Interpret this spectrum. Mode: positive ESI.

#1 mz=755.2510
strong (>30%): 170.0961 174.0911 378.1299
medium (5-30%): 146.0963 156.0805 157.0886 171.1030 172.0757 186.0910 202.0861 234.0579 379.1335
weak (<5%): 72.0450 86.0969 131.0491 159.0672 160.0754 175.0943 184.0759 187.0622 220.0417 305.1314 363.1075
Possibly a dimer of the ion at 378.1299. By mass alone: 170.0961 C12H12N+, 156.0805 C11H10N+, 146.0963 C10H12N+. Formula: undetermined. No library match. tR 1507 s.

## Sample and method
Source given for the study: environmental samples
Sample metadata: method: carboxylic derivatization; material: fracking fluid
Study: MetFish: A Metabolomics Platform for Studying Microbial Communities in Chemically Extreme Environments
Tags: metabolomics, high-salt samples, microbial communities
